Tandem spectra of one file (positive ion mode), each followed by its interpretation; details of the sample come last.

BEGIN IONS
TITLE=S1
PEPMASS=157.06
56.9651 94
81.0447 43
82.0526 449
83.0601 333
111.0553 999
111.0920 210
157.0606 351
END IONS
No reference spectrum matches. No formula scored well. By mass alone: 111.0553 C5H7N2O+, 83.0601 C4H7N2+. Retention time: 10.5 min.

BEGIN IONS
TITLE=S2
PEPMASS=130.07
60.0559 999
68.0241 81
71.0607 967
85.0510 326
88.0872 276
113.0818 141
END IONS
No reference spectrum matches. No formula scored well. Retention time: 10.8 min.

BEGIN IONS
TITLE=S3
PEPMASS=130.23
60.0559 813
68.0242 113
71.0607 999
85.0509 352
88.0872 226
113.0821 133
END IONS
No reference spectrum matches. No formula scored well. Retention time: 11.4 min.

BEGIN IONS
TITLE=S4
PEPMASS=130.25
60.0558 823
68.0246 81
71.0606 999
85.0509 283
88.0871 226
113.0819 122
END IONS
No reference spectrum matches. No formula scored well. Retention time: 11.4 min.

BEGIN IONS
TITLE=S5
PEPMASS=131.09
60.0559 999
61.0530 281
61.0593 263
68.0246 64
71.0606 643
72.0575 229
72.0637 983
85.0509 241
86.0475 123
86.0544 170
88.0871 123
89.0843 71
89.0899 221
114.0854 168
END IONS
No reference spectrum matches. No formula scored well. Retention time: 11.6 min.

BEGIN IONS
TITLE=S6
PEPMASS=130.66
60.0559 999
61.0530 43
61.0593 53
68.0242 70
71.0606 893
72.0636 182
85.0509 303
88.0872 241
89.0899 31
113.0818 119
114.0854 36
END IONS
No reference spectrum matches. No formula scored well. Retention time: 11.6 min.

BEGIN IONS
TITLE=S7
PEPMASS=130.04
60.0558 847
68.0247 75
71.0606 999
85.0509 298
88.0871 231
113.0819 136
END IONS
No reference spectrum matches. No formula scored well. Retention time: 11.6 min.

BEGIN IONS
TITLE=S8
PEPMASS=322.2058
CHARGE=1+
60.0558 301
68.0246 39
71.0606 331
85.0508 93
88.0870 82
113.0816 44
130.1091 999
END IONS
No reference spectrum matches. No formula scored well. By mass alone: 88.0870 C3H10N3+, 71.0606 C3H7N2+. Retention time: 11.7 min.

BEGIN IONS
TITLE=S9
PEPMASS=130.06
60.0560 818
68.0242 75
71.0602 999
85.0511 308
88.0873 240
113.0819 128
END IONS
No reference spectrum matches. No formula scored well. By mass alone: 71.0602 C3H7N2+, 68.0242 C2H2N3+. Retention time: 11.7 min.

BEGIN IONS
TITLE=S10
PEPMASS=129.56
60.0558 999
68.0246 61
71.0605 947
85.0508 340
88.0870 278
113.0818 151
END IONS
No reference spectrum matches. No formula scored well. Retention time: 11.7 min.

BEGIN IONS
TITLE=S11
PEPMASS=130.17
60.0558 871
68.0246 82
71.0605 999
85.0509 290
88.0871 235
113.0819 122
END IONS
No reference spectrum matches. No formula scored well. Retention time: 11.7 min.

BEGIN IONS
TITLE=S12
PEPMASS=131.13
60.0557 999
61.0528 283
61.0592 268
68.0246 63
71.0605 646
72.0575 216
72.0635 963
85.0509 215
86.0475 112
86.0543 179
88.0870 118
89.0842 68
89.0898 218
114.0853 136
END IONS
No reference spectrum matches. No formula scored well. By mass alone: 88.0870 C3H10N3+, 71.0605 C3H7N2+. Retention time: 11.8 min.

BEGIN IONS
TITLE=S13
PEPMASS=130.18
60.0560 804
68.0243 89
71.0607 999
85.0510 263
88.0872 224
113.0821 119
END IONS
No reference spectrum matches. No formula scored well. Retention time: 11.8 min.

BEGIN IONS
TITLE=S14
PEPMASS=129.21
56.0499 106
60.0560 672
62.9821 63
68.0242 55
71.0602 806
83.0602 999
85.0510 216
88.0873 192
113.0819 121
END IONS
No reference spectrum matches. No formula scored well. Retention time: 12.0 min.

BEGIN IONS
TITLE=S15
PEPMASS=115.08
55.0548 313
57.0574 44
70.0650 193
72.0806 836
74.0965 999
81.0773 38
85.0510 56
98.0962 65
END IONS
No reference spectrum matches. No formula scored well. Retention time: 12.0 min.

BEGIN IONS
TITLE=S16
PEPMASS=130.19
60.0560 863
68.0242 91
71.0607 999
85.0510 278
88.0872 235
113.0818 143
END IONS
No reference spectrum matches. No formula scored well. Retention time: 12.1 min.

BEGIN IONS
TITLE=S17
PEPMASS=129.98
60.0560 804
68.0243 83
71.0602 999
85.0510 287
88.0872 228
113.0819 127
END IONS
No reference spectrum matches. No formula scored well. Retention time: 12.1 min.

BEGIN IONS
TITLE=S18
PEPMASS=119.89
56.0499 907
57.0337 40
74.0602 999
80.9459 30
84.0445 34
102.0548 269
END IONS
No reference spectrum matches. No formula scored well. Retention time: 12.1 min.

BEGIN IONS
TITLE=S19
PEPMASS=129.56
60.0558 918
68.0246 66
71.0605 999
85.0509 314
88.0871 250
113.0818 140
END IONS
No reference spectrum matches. No formula scored well. Retention time: 12.1 min.

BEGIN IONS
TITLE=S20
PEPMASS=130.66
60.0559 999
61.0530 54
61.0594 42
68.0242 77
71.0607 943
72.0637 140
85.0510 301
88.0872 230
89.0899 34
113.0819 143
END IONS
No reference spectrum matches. No formula scored well. Retention time: 12.1 min.

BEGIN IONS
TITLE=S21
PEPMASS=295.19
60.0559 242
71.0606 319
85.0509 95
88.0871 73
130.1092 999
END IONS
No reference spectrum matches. No formula scored well. By mass alone: 88.0871 C3H10N3+, 71.0606 C3H7N2+. Retention time: 12.1 min.

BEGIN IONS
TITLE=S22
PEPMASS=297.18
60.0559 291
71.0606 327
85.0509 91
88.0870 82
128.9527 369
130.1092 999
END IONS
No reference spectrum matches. No formula scored well. By mass alone: 88.0870 C3H10N3+, 71.0606 C3H7N2+. Retention time: 12.2 min.

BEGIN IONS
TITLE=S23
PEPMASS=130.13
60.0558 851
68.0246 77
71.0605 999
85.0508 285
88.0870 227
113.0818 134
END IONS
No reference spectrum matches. No formula scored well. Retention time: 12.2 min.

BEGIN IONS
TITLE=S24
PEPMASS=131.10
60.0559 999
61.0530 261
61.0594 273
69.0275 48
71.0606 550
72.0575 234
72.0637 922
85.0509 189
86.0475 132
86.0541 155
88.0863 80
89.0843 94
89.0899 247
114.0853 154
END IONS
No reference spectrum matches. No formula scored well. Retention time: 12.2 min.

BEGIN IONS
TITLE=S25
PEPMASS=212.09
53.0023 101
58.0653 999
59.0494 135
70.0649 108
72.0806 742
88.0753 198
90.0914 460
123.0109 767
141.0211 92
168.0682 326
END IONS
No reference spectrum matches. No formula scored well. By mass alone: 90.0914 C4H12NO+, 88.0753 C4H10NO+, 72.0806 C4H10N+, 70.0649 C4H8N+, 59.0494 C3H7O+, 58.0653 C3H8N+. Retention time: 12.4 min.

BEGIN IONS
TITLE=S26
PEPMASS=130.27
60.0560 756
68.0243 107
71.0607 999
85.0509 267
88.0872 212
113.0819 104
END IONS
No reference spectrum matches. No formula scored well. Retention time: 12.4 min.

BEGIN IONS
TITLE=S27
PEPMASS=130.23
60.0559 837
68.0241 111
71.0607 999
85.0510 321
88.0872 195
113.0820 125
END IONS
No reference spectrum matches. No formula scored well. Retention time: 12.4 min.

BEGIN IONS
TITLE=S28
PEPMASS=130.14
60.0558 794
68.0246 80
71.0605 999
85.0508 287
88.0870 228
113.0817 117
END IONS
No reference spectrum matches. No formula scored well. Retention time: 12.5 min.

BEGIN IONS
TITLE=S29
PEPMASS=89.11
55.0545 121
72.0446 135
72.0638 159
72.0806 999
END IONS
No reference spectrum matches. No formula scored well. Retention time: 12.7 min.

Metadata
Organism: Homo sapiens
Instrument: Q Exactive
Study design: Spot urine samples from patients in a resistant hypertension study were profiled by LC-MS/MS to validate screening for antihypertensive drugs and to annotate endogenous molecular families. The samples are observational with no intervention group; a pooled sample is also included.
Material: urine
Method: pHILIC, Q Exactive, positive mode MS/MS
Extract: chloroform/methanol/water (1:3:1)
Clinical group: resistant hypertension patients
Smoking: NonSmoker
Title: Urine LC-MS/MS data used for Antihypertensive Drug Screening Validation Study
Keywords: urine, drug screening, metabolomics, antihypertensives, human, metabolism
